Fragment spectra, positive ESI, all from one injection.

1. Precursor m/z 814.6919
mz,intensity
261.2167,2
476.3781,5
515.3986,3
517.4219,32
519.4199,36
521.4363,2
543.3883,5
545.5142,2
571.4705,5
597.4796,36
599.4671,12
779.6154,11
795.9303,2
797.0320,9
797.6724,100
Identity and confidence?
Ion formula C51H92NO6+; adduct and structure open. This scan alone may not settle the call. Retention 1536 s.

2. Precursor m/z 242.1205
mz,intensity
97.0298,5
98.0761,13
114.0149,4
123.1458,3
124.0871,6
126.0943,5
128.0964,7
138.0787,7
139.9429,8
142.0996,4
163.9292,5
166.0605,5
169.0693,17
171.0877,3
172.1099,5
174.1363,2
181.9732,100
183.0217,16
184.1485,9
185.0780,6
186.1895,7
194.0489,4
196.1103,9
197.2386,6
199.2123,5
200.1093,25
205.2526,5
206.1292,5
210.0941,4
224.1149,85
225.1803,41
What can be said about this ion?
Mass differences fit C2H2O to 200.1093. No confident formula. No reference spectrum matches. Retention 1537 s.

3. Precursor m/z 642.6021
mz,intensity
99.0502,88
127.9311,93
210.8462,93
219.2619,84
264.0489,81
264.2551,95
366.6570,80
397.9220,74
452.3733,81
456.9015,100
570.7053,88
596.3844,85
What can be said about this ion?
Ion formula probably C39H80NO5+. Retention 1499 s.

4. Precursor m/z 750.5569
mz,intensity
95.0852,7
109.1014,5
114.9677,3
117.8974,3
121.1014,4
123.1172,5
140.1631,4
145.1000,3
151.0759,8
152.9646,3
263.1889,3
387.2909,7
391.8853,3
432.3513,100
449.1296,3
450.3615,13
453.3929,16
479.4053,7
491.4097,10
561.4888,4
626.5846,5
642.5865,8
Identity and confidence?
Fragments with one fitting formula: 151.0759 C9H11O2+, 109.1014 C8H13+, 95.0852 C7H11+. No confident formula. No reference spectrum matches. Retention 1532 s.

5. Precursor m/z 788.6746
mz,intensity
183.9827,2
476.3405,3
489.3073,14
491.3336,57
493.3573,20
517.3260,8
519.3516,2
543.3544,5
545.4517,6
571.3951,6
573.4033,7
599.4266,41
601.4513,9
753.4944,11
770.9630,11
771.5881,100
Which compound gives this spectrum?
Ion formula probably C49H90NO6+. Some main peaks are unassigned, so the spectrum may be mixed. Retention 1529 s.

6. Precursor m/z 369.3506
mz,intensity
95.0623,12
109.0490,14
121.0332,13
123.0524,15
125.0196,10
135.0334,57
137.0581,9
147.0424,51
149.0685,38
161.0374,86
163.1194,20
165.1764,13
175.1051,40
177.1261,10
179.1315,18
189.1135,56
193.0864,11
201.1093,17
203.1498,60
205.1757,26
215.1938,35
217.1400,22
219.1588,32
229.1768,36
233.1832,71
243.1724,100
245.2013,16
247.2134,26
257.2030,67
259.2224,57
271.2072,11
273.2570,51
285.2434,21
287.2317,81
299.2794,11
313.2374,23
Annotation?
Ion formula C27H45+; adduct and structure open. This scan alone may not settle the call. Some main peaks are unassigned, so the spectrum may be mixed. Retention 1521 s.

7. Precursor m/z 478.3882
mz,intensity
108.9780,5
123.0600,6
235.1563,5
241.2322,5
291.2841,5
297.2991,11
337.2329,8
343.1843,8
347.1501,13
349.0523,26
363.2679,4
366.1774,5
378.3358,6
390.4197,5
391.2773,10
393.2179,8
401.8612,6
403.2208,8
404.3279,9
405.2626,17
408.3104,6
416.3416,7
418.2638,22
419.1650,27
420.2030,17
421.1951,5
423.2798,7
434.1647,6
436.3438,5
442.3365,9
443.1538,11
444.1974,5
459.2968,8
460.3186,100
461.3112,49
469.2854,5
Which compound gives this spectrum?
Ion formula probably C29H52NO4+. Some main peaks are unassigned, so the spectrum may be mixed. Retention 1514 s.

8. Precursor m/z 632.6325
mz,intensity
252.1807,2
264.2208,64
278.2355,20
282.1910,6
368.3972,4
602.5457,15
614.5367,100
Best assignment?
Ion formula C42H82NO2+; adduct and structure open. This scan alone may not settle the call. Some main peaks are unassigned, so the spectrum may be mixed. Retention 1510 s.

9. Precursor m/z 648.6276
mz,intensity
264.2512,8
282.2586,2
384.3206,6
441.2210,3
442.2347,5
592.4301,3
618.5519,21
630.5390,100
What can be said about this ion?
Ion formula C42H82NO3+; adduct and structure open. This scan alone may not settle the call. Retention 1497 s.

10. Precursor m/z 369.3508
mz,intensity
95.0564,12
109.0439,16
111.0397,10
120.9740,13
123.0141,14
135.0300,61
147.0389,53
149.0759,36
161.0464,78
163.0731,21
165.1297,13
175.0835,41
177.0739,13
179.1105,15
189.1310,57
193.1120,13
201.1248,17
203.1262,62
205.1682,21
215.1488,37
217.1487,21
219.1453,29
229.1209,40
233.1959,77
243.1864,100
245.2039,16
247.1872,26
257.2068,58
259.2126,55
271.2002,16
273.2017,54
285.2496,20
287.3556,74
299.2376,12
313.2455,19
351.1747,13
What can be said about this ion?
Ion formula C27H45+; adduct and structure open. This scan alone may not settle the call. Some main peaks are unassigned, so the spectrum may be mixed. Retention 1512 s.

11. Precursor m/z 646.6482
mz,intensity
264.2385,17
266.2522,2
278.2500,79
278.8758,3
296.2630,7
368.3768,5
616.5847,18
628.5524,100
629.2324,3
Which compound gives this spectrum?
Ion formula C43H84NO2+; adduct and structure open. This scan alone may not settle the call. Some main peaks are unassigned, so the spectrum may be mixed. Retention 1528 s.

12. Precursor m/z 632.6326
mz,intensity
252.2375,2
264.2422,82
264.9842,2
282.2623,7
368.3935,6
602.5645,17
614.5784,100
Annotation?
Ion formula probably C42H82NO2+. This scan alone may not settle the call. Some main peaks are unassigned, so the spectrum may be mixed. Retention 1518 s.

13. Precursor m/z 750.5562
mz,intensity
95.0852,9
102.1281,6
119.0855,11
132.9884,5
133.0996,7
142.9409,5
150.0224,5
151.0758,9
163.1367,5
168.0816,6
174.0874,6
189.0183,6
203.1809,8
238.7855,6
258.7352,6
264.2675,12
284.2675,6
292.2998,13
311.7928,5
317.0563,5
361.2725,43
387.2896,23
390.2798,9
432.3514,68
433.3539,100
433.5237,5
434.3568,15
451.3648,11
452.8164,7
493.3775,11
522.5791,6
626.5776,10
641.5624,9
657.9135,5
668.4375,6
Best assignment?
Fragments with one fitting formula: 174.0874 C6H12N3O3+, 151.0758 C9H11O2+, 119.0855 C9H11+, 102.1281 C6H16N+, 95.0852 C7H11+. No confident formula. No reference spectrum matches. Retention 1521 s.

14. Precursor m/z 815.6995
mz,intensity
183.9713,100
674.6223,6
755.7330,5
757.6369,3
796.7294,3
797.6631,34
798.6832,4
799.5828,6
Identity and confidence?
Ion formula probably C47H96N2O6P+. This scan alone may not settle the call. Some main peaks are unassigned, so the spectrum may be mixed. Retention 1493 s.

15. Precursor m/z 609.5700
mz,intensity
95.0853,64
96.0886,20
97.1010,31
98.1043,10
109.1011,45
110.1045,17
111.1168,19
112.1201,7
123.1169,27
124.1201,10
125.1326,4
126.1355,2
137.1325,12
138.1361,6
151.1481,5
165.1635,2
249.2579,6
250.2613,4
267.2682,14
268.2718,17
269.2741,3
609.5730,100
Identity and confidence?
Fragments with one fitting formula: 151.1481 C11H19+, 137.1325 C10H17+, 125.1326 C9H17+, 123.1169 C9H15+, 111.1168 C8H15+, 109.1011 C8H13+, 97.1010 C7H13+, 95.0853 C7H11+. Formula candidates: C41H73N2O+ (score 0.34, explains 62%). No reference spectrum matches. Retention 1502 s.

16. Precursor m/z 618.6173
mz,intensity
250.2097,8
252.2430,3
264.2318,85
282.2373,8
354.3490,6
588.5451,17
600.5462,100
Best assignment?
Ion formula C41H80NO2+; adduct and structure open. This scan alone may not settle the call. Some main peaks are unassigned, so the spectrum may be mixed. Retention 1491 s.

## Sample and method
Source: Homo sapiens
MS platform: LTQ Velos ETD
Material: blood plasma
Method: LC-MS/MS lipidomics, positive mode
Clinical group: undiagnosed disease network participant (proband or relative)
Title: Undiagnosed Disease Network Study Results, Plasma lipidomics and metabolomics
